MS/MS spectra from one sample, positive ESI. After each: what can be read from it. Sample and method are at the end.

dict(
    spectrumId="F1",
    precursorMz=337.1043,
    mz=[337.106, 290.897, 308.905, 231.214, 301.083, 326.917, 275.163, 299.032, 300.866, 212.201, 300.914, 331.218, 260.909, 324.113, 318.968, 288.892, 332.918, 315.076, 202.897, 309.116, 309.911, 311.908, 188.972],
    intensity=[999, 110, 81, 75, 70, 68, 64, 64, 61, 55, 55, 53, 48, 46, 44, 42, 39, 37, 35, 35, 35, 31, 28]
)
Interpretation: Ion formula probably C18H18NaO5+. This scan alone may not settle the call. Observed at 8.7 min.

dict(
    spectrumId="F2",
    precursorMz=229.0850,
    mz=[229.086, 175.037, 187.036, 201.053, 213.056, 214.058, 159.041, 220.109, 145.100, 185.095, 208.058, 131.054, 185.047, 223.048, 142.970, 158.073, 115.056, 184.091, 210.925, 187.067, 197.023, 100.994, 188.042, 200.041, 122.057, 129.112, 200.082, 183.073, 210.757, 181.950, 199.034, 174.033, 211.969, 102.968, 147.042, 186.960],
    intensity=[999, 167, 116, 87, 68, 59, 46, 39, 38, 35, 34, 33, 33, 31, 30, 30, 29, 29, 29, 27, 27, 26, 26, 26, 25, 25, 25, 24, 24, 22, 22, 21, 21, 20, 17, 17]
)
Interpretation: Ion formula probably C14H13O3+. Observed at 8.7 min.

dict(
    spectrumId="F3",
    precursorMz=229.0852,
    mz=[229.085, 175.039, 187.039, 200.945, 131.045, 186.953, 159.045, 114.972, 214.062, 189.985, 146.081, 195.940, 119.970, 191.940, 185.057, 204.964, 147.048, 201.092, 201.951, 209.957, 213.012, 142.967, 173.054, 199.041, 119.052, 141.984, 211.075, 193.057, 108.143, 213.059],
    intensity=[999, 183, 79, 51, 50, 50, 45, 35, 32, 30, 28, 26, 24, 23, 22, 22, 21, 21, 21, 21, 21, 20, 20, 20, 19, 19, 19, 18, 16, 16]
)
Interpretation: Ion C14H13O3+, likely [M+H]+ of C14H12O3; structure open. Observed at 8.7 min.

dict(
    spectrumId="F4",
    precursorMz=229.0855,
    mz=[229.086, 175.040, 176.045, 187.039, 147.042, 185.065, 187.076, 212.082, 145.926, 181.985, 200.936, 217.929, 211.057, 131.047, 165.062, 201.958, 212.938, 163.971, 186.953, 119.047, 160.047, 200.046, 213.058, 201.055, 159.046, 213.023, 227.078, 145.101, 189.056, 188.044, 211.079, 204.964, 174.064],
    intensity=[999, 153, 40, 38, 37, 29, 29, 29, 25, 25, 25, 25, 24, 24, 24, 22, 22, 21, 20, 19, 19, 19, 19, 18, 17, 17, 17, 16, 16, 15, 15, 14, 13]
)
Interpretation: Ion C14H13O3+, likely [M+H]+ of C14H12O3; structure open. Observed at 8.8 min.

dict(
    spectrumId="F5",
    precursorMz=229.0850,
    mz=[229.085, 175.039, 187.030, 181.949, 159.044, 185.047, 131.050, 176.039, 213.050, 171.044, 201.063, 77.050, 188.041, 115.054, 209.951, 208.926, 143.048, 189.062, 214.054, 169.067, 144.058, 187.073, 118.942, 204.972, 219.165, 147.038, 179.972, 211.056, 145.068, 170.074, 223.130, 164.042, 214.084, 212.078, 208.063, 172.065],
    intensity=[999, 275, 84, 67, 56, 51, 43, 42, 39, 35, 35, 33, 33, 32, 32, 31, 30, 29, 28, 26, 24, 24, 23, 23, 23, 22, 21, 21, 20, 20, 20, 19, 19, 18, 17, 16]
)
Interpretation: Ion formula probably C14H13O3+. Observed at 8.8 min.

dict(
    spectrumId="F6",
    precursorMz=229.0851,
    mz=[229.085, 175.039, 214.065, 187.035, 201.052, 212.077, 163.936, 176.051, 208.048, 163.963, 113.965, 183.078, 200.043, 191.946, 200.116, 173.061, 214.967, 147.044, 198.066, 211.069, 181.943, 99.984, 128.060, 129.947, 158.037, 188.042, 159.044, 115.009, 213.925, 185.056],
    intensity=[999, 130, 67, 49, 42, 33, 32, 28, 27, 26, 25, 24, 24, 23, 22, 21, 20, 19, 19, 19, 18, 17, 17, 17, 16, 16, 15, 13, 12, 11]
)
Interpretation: Ion formula probably C14H13O3+. Observed at 8.9 min.

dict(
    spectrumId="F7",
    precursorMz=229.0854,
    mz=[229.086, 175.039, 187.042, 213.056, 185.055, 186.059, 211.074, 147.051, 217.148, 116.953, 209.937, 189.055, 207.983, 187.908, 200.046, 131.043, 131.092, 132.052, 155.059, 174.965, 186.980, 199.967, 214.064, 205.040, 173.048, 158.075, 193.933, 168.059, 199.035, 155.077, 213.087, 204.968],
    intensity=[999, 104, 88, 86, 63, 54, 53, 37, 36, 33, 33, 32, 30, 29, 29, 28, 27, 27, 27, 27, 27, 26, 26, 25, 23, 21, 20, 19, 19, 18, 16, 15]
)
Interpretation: Ion formula C14H13O3+; adduct and structure open. Observed at 8.9 min.

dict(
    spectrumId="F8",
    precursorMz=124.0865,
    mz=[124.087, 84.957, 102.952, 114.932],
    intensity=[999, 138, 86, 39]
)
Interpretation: Ion formula probably C6H10N3+. This scan alone may not settle the call. Observed at 8.9 min.

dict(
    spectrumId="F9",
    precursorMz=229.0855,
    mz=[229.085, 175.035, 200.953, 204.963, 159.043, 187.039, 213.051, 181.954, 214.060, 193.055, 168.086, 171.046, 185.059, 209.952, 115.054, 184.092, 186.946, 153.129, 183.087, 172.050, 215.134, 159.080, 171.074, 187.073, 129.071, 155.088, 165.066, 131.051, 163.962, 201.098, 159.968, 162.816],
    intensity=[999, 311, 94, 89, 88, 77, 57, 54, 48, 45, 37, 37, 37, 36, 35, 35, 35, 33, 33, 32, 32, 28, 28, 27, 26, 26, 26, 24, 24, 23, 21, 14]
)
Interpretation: Ion C14H13O3+, likely [M+H]+ of C14H12O3; structure open. Observed at 8.9 min.

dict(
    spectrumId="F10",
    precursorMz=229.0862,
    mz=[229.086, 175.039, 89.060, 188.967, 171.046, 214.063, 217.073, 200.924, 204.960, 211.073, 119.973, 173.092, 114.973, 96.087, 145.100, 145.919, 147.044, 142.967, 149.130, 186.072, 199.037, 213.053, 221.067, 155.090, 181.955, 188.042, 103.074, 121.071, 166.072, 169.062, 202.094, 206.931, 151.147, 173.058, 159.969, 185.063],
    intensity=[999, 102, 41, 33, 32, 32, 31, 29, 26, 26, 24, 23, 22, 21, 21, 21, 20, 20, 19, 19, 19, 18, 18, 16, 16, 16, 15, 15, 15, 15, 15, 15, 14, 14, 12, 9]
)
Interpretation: Ion formula C14H13O3+; adduct and structure open. Observed at 9.0 min.

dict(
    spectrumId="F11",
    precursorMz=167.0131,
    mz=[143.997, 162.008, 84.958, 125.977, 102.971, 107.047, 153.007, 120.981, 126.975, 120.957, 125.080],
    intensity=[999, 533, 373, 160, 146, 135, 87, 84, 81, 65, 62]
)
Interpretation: Likely calcium adduct ion: CaC5H7N2O2+. This scan alone may not settle the call. Observed at 9.0 min.

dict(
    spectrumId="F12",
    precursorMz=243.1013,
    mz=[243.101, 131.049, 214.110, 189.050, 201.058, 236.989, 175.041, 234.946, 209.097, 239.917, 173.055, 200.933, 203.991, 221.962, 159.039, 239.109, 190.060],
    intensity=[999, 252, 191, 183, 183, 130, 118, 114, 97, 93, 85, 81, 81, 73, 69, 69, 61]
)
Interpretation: Ion formula C15H15O3+; adduct and structure open. Observed at 9.0 min.

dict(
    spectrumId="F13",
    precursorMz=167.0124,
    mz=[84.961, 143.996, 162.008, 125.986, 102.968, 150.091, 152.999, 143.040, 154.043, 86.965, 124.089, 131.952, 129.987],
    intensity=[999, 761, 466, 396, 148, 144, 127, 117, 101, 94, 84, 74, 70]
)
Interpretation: Reads as inorganic or metal-containing ion. Observed at 9.0 min.

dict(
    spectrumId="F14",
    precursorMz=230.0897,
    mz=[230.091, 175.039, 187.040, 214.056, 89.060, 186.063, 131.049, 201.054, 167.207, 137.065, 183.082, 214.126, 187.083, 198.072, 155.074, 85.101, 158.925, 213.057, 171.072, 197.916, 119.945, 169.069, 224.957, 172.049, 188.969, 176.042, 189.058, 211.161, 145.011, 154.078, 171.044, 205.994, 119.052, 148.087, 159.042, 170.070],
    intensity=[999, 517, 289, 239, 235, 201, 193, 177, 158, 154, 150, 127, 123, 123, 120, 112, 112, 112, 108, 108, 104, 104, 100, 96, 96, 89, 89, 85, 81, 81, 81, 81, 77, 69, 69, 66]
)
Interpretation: Ion formula probably C14H13O3+. What was isolated is the M+1 isotope of that ion. Observed at 9.0 min.

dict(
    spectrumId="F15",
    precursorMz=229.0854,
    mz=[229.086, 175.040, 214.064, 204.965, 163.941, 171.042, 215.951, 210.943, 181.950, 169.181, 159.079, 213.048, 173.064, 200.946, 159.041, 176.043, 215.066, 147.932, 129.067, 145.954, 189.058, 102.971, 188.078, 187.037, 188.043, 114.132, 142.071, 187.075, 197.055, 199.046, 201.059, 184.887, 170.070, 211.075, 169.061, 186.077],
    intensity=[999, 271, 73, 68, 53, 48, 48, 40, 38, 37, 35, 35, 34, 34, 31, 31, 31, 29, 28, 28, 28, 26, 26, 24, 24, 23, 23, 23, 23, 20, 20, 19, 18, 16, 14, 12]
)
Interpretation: Ion formula C14H13O3+; adduct and structure open. Observed at 9.0 min.

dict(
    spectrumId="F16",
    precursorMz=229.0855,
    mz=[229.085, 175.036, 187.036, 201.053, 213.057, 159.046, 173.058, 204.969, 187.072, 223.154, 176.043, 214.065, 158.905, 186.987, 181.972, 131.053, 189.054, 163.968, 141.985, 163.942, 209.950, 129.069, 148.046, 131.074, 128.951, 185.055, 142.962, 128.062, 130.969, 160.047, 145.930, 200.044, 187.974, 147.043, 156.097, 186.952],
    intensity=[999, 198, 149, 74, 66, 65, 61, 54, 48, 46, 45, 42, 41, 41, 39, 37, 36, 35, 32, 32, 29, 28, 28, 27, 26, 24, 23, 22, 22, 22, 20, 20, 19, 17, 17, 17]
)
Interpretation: Ion formula C14H13O3+; adduct and structure open. Observed at 9.1 min.

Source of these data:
Mass spectrometer: maXis 4G
Sample metadata: run type: blank
Project: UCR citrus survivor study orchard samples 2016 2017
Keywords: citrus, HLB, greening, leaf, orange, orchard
